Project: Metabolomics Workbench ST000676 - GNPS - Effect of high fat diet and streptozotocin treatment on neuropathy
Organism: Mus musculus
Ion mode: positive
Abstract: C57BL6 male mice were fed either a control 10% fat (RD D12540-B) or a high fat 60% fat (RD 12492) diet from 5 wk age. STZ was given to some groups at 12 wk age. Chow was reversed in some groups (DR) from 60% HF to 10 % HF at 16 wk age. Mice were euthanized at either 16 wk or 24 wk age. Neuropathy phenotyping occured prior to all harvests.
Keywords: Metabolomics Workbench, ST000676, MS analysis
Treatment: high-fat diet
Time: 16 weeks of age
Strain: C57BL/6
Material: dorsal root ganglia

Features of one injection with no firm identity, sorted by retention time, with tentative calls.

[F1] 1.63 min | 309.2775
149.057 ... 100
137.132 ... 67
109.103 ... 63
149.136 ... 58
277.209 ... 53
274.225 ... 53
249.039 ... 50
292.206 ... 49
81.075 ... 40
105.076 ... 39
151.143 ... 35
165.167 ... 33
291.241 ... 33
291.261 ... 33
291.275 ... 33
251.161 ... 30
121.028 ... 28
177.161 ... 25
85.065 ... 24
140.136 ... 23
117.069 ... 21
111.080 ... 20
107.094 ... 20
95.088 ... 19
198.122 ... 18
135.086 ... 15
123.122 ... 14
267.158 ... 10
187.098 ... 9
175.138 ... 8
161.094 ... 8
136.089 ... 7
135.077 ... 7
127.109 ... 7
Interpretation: Ion formula probably C20H37O2+.

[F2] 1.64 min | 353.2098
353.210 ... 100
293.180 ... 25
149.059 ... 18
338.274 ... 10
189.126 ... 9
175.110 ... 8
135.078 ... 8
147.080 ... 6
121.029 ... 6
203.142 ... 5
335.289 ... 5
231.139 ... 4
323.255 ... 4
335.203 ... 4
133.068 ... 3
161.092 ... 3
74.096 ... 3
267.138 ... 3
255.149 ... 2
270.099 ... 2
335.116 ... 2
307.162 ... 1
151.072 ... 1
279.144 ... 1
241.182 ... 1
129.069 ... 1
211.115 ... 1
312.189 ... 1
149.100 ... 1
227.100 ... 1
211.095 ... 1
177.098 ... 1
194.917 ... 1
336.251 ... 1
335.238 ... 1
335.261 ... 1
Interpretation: Ion formula probably C23H29O3+. A better scan would help confirm this.

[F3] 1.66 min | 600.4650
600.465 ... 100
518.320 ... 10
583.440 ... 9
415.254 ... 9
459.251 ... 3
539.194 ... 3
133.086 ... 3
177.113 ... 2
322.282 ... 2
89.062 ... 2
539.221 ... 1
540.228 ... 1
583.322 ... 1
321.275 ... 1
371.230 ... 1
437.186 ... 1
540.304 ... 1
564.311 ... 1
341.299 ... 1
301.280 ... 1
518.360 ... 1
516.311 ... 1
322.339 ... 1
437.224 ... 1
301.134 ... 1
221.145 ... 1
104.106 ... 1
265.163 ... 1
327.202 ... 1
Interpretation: Ion formula C30H66NO10+; adduct and structure open.

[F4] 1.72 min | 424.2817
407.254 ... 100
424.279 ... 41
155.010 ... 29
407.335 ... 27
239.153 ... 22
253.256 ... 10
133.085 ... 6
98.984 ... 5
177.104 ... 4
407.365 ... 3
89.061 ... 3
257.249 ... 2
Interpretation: Tentative formulas, best first: C22H38N3O5+ (53% of fragment height); C25H39NNaO3+ (55% of fragment height).

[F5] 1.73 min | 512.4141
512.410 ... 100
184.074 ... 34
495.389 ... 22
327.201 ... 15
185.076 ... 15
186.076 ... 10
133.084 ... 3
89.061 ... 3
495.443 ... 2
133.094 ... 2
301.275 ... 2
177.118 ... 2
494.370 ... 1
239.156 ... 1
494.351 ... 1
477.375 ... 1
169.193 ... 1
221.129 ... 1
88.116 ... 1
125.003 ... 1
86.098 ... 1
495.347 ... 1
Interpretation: Precursor loses NH3 to 495.389. By mass alone: 89.061 C4H9O2+.

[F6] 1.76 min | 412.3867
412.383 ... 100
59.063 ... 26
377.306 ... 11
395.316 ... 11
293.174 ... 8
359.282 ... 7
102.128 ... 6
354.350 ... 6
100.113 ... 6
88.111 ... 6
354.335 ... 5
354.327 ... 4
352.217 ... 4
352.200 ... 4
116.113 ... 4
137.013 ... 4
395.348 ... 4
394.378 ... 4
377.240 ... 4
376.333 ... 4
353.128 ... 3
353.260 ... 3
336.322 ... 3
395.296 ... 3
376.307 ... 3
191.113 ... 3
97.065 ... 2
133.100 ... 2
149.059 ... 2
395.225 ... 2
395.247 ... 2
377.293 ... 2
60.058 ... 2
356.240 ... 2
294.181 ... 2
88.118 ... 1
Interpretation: Precursor loses H2O to 394.378. By mass alone: 102.128 C6H16N+, 97.065 C6H9O+, 88.111 C5H14N+.

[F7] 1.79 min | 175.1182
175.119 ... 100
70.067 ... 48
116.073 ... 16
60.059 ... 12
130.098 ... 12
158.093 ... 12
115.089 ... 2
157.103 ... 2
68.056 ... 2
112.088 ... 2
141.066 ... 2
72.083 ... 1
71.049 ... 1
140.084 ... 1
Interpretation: Ion formula C6H15N4O2+; adduct and structure open. A better scan would help confirm this.

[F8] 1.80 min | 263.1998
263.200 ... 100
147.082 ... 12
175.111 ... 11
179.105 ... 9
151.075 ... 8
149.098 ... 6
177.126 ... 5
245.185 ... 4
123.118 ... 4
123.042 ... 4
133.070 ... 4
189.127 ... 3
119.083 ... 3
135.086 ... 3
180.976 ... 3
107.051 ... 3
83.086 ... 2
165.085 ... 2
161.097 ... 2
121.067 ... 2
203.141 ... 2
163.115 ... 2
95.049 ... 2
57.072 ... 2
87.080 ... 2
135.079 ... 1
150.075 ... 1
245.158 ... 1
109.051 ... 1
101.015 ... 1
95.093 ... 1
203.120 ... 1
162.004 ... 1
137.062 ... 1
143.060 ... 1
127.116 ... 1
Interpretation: Ion formula C17H27O2+; adduct and structure open. A better scan would help confirm this.

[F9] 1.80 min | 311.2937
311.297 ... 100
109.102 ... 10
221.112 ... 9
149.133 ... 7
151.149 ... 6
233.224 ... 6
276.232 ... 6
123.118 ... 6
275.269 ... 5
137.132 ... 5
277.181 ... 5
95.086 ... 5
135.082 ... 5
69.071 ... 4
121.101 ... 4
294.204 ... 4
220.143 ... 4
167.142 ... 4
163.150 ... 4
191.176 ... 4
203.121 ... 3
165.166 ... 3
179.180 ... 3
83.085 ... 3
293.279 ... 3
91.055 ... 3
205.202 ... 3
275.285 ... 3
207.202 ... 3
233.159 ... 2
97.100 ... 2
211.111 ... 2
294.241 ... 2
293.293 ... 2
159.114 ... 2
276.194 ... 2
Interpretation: Ion formula C20H39O2+; adduct and structure open.

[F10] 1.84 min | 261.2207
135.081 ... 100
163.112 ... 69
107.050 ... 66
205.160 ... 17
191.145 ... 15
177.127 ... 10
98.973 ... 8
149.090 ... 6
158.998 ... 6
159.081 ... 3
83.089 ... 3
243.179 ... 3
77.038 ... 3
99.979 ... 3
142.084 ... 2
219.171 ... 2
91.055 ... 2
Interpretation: Precursor loses C4H8 to 205.160. Tentative formulas, best first: C18H29O+ (59% of fragment height). If C18H29O+: fragments: 205.160 C14H21O+, 177.127 C12H17O+, 163.112 C11H15O+, 135.081 C9H11O+, 107.050 C7H7O+.

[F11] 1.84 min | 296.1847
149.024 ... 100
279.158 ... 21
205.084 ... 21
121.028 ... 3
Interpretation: [M+NH4]+ of C16H22O4; a weak lead is Dibutyl phthalate, CCCCOC(=O)c1ccccc1C(=O)OCCCC or something close to it. Likely class: Benzene and substituted derivatives. Estimated probability 0.53.
Structure candidates for C16H22O4 [M+NH4]+, most likely first: Dibutyl phthalate, CCCCOC(=O)c1ccccc1C(=O)OCCCC, p=53%; Diisobutyl phthalate, CC(C)COC(=O)c1ccccc1C(=O)OCC(C)C, p=3%; other, p=44%
Fragment ions: 149.024 C8H5O3+ (C8H21NO lost); 279.158 C16H23O4+ (NH3 lost)

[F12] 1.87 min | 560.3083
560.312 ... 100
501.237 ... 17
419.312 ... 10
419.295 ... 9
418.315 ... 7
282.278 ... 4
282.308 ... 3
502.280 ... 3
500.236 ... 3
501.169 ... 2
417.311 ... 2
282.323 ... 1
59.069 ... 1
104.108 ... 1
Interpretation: Tentatively the lipid LPC 18:1 (C26H52NO7P, [M+K]+). A better scan would help confirm this. Estimated probability 0.61.
Fragment ions: 282.278 C18H36NO+; 501.237 C23H43KO7P+ (C3H9N lost); 560.312 C26H52KNO7P+ (precursor)

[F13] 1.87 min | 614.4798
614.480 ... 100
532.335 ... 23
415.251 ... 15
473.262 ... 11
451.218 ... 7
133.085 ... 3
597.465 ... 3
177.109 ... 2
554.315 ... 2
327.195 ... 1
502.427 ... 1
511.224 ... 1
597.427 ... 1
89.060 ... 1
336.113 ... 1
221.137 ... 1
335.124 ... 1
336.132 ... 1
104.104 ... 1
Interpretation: Ion formula probably C31H68NO10+. A better scan would help confirm this.

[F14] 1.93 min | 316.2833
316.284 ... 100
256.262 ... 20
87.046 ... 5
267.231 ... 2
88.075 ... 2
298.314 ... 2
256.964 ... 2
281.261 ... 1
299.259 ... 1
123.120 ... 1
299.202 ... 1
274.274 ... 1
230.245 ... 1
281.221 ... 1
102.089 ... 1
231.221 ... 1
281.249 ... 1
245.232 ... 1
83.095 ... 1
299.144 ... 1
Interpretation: Ion formula probably C18H38NO3+. This ion alone may not settle the call. Estimated probability 0.68.
Fragment ions: 88.075 C4H10NO+; 256.262 C16H34NO+ (C2H4O2 lost); 267.231 C17H31O2+ (CH7NO lost); 274.274 C16H36NO2+ (C2H2O lost); 299.259 C18H35O3+ (NH3 lost); 316.284 C18H38NO3+ (precursor)

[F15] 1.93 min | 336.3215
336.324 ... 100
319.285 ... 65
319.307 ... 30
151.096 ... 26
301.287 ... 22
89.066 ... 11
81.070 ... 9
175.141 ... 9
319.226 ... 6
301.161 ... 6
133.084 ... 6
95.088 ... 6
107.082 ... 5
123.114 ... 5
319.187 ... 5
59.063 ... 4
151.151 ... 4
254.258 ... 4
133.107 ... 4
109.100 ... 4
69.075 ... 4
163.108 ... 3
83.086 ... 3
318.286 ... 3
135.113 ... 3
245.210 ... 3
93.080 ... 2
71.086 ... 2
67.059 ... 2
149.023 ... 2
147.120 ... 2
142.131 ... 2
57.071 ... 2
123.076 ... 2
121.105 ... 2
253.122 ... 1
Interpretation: Precursor loses H2O + NH3 to 301.287. By mass alone: 81.070 C6H9+.

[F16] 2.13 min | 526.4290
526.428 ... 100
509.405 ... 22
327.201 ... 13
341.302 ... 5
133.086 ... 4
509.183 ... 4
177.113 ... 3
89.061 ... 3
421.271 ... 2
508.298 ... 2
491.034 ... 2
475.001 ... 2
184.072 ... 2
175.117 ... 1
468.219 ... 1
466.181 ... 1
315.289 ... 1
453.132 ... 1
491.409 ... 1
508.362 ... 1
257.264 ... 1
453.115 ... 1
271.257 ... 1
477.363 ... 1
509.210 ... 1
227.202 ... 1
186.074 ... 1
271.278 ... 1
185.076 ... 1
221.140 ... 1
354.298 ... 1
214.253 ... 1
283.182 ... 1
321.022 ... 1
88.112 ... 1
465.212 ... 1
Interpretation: Likely formula C27H56O8 ([M+NH4]+, ion C27H60NO8+). Likely class: Organooxygen compounds. A better scan would help confirm this. Estimated probability 0.85.
Fragment ions: 327.201 C14H31O8+ (C13H29N lost); 509.405 C27H57O8+ (NH3 lost); 526.428 C27H60NO8+ (precursor)
